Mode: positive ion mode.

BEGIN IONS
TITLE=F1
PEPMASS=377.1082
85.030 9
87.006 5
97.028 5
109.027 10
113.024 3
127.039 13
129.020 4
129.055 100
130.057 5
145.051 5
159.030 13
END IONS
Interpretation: Fragments with one fitting formula: 145.051 C7H5N4+, 129.055 C6H9O3+, 127.039 C6H7O3+, 97.028 C5H5O2+. RT = 2.6 min

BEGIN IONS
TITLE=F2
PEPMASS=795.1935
303.051 13 C15H11O7+
304.051 2
325.027 3
331.102 18 C14H19O9+
332.106 3
334.065 4
409.188 10
410.190 3
465.102 4 C21H21O12+
476.076 4 C16H21NaO15+•
487.081 5
633.145 38 C29H29O16+ (loss of C4H11NaO5)
634.148 9
635.144 6
638.126 2
649.114 3
793.168 3
795.195 100 C33H40NaO21+ (precursor)
END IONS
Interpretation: Likely quercetin 3-rutinoside-7-galactoside, CC1OC(OCC2OC(Oc3c(-c4ccc(O)c(O)c4)oc4cc(OC5OC(CO)C(O)C(O)C5O)cc(O)c4c3=O)C(O)C(O)C2O)C(O)C(O)C1O or a close isomer (C33H40O21, [M+Na]+). Likely class: Flavonoids. RT = 3.1 min.
Ranked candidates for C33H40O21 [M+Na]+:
  CC1OC(OCC2OC(Oc3cc4c(=O)cc(OC5OC(CO)C(O)C(O)C5O)cc-4oc3-c3cc(O)c(O)c(O)c3)C(O)C(O)C2O)C(O)C(O)C1O (8%)
  quercetin 3-rutinoside-7-galactoside, CC1OC(OCC2OC(Oc3c(-c4ccc(O)c(O)c4)oc4cc(OC5OC(CO)C(O)C(O)C5O)cc(O)c4c3=O)C(O)C(O)C2O)C(O)C(O)C1O (5%)
  something else (87%)

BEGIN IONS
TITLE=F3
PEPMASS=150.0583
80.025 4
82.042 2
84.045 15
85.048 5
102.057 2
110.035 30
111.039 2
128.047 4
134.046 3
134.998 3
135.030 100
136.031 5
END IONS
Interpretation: Ion formula probably C5H12NO2S+. This spectrum alone may not be enough to confirm it. Much of the strong signal is not assigned to this ion. RT = 0.3 min

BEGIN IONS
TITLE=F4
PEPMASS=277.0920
85.028 10 C4H5O2+ (loss of C7H12O6)
87.045 23
97.029 8 C5H5O2+ (loss of C6H12O6)
109.029 5 C6H5O2+ (loss of C5H12O6)
115.039 100 C5H7O3+ (loss of C6H10O5)
116.043 5
127.040 6
END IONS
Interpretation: Ion formula probably C11H17O8+. RT = 0.4 min

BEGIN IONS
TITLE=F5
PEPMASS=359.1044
70.064 4
88.022 6 C3H6NS+
114.037 4 C5H8NS+
124.075 5 C7H10NO+
125.071 5 C6H9N2O+
132.048 41 C5H10NOS+ from *CCC(=O)NCCS
141.101 4 C7H13N2O+
142.086 29 C7H12NO2+
158.028 4
159.060 21
169.094 5
175.051 7 C7H12O3P+ (loss of C4H12N2O4S)
184.097 17 C9H14NO3+ (loss of C2H10NO4PS)
243.117 13
261.127 100 C11H21N2O3S+ from *CC(C)(C)C(O)C(=O)NCCC(=O)NCCS
262.129 8
263.126 5
286.177 4
END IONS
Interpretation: [M+H]+ of C11H23N2O7PS, probably Phosphopantetheine, CC(C)(COP(=O)(O)O)C(O)C(=O)NCCC(=O)NCCS. Likely class: Organic phosphoric acids and derivatives. RT = 0.6 min.
Ranked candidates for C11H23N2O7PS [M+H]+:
  Phosphopantetheine, CC(C)(COP(=O)(O)O)C(O)C(=O)NCCC(=O)NCCS (80%)
  something else (20%)

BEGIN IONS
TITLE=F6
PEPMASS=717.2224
127.039 5 C6H7O3+
129.127 2
145.051 4
153.018 2
231.049 5
249.060 2
273.074 11
469.168 5 C20H30NaO11+
511.174 2
555.169 3
631.221 17 C26H40NaO16+ (loss of C3H2O3)
632.230 5
673.232 84 C28H42NaO17+ (loss of CO2)
674.178 3
674.238 33
675.236 9
717.222 100 C29H42NaO19+ (precursor)
END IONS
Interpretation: C29H42NaO19+; most likely C29H42O19 as [M+Na]+. No structure assigned. RT = 3.4 min

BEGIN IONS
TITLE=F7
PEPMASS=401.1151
88.022 4 C3H6NS+
103.021 8 C4H7OS+
113.058 4
124.073 6
125.068 5
132.048 15 C5H10NOS+
142.086 21 C7H12NO2+
159.059 47 C6H11N2OS+
161.052 4
174.056 8
175.053 13 C6H11N2O2S+
184.098 12
201.070 12 C8H13N2O2S+
261.124 6 C12H22O4P+ (loss of CH4N2O4S)
303.138 100 C13H23N2O4S+ (loss of H3PO4)
304.142 11
305.134 4
END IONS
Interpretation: [M+H]+ of C13H25N2O8PS; best candidate, uncertain: S-acetylphosphopantotheine, CC(=O)SCCNC(=O)CCNC(=O)C(O)C(C)(C)COP(=O)(O)O. Likely class: Carboxylic acids and derivatives. RT = 1.4 min.
Ranked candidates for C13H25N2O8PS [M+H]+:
  S-acetylphosphopantotheine, CC(=O)SCCNC(=O)CCNC(=O)C(O)C(C)(C)COP(=O)(O)O (69%)
  something else (31%)

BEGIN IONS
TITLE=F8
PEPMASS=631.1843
243.067 16
324.089 13
469.165 21
479.139 100
480.148 19 C19H28O14+•
571.233 22
622.029 14
END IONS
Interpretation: Ion formula probably C25H36NaO17+. RT = 3.0 min

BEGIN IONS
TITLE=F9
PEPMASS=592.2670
201.054 44 C12H9O3+
202.059 7
291.064 7
323.091 100 C19H15O5+
324.094 29
325.097 7
362.105 5
394.164 10 C23H24NO5+ (loss of C9H14N2O3)
411.193 7
422.160 23 C24H24NO6+ (loss of C8H14N2O2)
423.162 7
439.188 61 C24H27N2O6+ (loss of C8H11NO2)
440.189 17
458.160 8 C27H24NO6+ (loss of C5H14N2O2)
486.157 35
487.160 11
574.260 10
592.268 6 C32H38N3O8+ (precursor)
END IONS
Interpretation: Ion formula probably C32H38N3O8+. RT = 3.4 min

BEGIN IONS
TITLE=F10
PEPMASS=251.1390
72.083 1
89.039 3
107.050 1
117.033 11 C8H5O+ (loss of C5H14N2O2)
135.044 30 C8H7O2+ from *C=Cc1ccc(O)c(O)c1
136.047 2
145.028 22
146.032 1
163.039 100 C9H7O3+ caffeoyl acylium
164.042 7
234.113 1
END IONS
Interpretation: [M+H]+ of C13H18N2O3, probably Caffeoyl putrescin, NCCCCNC(=O)C=Cc1ccc(O)c(O)c1. Likely class: Cinnamic acids and derivatives. RT = 0.8 min.
Ranked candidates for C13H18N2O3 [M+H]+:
  Caffeoyl putrescin, NCCCCNC(=O)C=Cc1ccc(O)c(O)c1 (88%)
  something else (12%)

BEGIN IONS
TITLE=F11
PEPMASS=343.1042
89.038 2
107.051 1
117.035 3
135.044 16 C8H7O2+
136.048 2
145.029 12 C9H5O2+ (loss of C6H14O7)
146.029 2
163.039 100 C9H7O3+ (loss of C6H12O6)
164.042 10
165.043 2
181.054 1
307.080 3
END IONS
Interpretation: Likely Caffeic acid hexoside, O=C(C=Cc1ccc(O)c(O)c1)OC1OC(CO)C(O)C(O)C1O or a close isomer (C15H18O9, [M+H]+). Likely class: Cinnamic acids and derivatives. RT = 1.4 min.
Ranked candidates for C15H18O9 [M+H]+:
  Caffeic acid hexoside, O=C(C=Cc1ccc(O)c(O)c1)OC1OC(CO)C(O)C(O)C1O (30%)
  Caffeic acid 3-glucoside, O=C(O)C=Cc1ccc(O)c(OC2OC(CO)C(O)C(O)C2O)c1 (4%)
  something else (66%)

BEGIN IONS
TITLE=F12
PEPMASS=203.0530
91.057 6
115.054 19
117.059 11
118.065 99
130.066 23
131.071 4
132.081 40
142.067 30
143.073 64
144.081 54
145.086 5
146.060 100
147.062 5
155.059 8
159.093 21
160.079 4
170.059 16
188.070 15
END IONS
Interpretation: Fragments with one fitting formula: 130.066 C9H8N+, 115.054 C9H7+. Possible markers: 130.066 (indole methylene). RT = 0.9 min

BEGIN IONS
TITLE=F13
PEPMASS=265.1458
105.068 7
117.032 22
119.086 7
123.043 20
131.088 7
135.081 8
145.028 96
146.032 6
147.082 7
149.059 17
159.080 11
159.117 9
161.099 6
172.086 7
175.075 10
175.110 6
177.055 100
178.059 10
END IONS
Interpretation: Fragments with one fitting formula: 172.086 C10H10N3+, 159.117 C12H15+, 135.081 C9H11O+. RT = 1.9 min

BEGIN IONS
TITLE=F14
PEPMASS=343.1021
81.034 1
107.049 1
117.034 5 C8H5O+
135.044 13 C8H7O2+
136.046 2
145.028 12 C9H5O2+ (loss of C6H14O7)
146.033 1
163.039 100 C9H7O3+ (loss of C6H12O6)
164.043 7
165.042 1
181.051 2
END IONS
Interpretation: Likely Caffeic acid hexoside, O=C(C=Cc1ccc(O)c(O)c1)OC1OC(CO)C(O)C(O)C1O or a close isomer (C15H18O9, [M+H]+). Likely class: Cinnamic acids and derivatives. RT = 1.8 min.
Ranked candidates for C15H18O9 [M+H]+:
  Caffeic acid hexoside, O=C(C=Cc1ccc(O)c(O)c1)OC1OC(CO)C(O)C(O)C1O (30%)
  Caffeic acid 3-glucoside, O=C(O)C=Cc1ccc(O)c(OC2OC(CO)C(O)C(O)C2O)c1 (4%)
  something else (66%)

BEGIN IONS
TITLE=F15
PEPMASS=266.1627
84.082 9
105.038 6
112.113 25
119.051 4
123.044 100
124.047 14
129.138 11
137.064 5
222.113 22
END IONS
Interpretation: Fragments with one fitting formula: 129.138 C7H17N2+. RT = 1.7 min

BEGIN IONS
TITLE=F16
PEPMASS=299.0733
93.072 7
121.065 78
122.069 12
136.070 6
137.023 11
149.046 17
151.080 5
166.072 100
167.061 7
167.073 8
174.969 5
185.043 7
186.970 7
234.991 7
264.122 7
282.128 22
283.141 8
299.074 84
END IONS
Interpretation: Fragments with one fitting formula: 121.065 C8H9O+. RT = 0.4 min

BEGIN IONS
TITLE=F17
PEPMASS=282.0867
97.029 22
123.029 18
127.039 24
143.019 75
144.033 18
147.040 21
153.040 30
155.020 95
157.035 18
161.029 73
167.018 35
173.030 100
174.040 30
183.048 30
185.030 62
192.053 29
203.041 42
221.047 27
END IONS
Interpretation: Fragments with one fitting formula: 127.039 C6H7O3+. RT = 0.2 min

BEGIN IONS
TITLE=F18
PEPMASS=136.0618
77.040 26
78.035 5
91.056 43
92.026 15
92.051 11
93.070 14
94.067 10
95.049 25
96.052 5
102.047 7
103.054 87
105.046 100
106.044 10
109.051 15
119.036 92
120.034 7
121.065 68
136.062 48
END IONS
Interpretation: The ion is C5H6N5+. Much of the strong signal is not assigned to this ion. RT = 0.4 min

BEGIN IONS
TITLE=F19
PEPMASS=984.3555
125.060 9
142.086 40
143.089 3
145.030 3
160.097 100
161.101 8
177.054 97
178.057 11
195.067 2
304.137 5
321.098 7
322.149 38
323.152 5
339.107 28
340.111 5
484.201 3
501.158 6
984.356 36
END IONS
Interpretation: Fragments with one fitting formula: 160.097 C7H14NO3+, 142.086 C7H12NO2+, 125.060 C7H9O2+. RT = 2.9 min

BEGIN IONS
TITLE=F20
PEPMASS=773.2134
85.029 2
129.055 2
145.048 1
303.050 100 C15H11O7+
304.053 16
305.055 2
465.103 37 C21H21O12+
466.107 10
467.108 2
627.158 2
END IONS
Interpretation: [M+H]+ of C33H40O21; a weak lead is CC1OC(OCC2OC(Oc3cc(O)c4c(=O)c(OC5OC(CO)C(O)C(O)C5O)c(-c5ccc(O)c(O)c5)oc4c3)C(O)C(O)C2O)C(O)C(O)C1O or something close to it. Likely class: Flavonoids. RT = 3.1 min

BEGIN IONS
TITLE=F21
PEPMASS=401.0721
136.059 3
160.075 45
161.081 8
165.019 16 C8H5O4+
179.034 100 C9H7O4+
180.037 10
183.028 33 C8H7O5+
184.032 3
197.042 5
207.030 47 C10H7O5+ (loss of C6H10O7)
208.033 3
225.039 33 C10H9O6+ (loss of C6H8O6)
226.043 6
249.041 3
373.095 3
END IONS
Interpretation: Ion formula probably C16H17O12+. RT = 0.5 min

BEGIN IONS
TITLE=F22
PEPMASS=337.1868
114.103 3
119.049 9 C8H7O+
147.043 15 C7H5N3O+•
157.036 3
163.037 7
175.039 51 C10H7O3+ (loss of C6H18N4O)
176.043 6
179.068 3
207.064 100 C11H11O4+ (loss of C5H14N4)
208.071 6 C9H10N3O3+ (loss of C7H15NO)
278.137 3
337.189 11 C16H25N4O4+ (precursor)
END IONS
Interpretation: [M+H]+ of C16H24N4O4; best candidate, uncertain: Sinapoylagmatine, COc1cc(C=CC(=O)NCCCCN=C(N)N)cc(OC)c1O. Likely class: Cinnamic acids and derivatives. RT = 3.3 min.
Ranked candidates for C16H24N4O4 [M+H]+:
  Sinapoylagmatine, COc1cc(C=CC(=O)NCCCCN=C(N)N)cc(OC)c1O (66%)
  something else (34%)

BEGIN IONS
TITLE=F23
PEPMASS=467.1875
123.042 5 C5H8NaO2+
149.023 4 C8H5O3+
153.018 5 C7H5O4+
195.023 4
231.065 6 C13H11O4+
259.062 11
287.128 3
288.055 3
305.065 5
467.190 100 C21H32NaO10+ (precursor)
END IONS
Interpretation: C21H32NaO10+; most likely C21H32O10 as [M+Na]+. No structure assigned. RT = 1.9 min

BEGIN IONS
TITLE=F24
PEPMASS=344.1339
89.038 3
97.029 4
117.033 7 C8H5O+
119.049 8 C8H7O+
135.044 19 C8H7O2+
145.027 14 C9H5O2+ (loss of C6H17NO6)
147.044 100 C9H7O2+ (loss of C6H15NO6)
148.047 12
163.040 98 C9H7O3+ (loss of C6H15NO5)
164.043 19
165.055 23 C9H9O3+ (loss of C6H13NO5)
166.058 4
167.072 6
END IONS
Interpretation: C15H22NO8+; most likely C15H18O8 as [M+NH4]+. No structure assigned. RT = 1.9 min

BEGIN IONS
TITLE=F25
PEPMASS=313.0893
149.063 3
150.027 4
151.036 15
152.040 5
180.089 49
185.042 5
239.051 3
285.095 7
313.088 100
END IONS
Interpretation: C12H18NaO8+; most likely C12H18O8 as [M+Na]+. No structure assigned. RT = 0.7 min

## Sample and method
Source given for the study: food metagenome
Instrument: maXis
Preparation in this study: Standard ethanol extraction; C18 reversed-phase UHPLC; Bruker maXis Impact QTOF, positive polarity LC-MS/MS.
Study design: Untargeted LC-MS/MS metabolomics of a wide range of fruit, vegetable and other plant foods extracted with ethanol, as part of the Global FoodOmics project. Runs are single food items, with solvent blanks and standard mixes; no treatment comparison is intended.
Extract: ethanol
Material: small red cherry tomato
Method: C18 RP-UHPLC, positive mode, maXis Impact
Study: GFOP - Food - Plate20 fruit/veg
MassIVE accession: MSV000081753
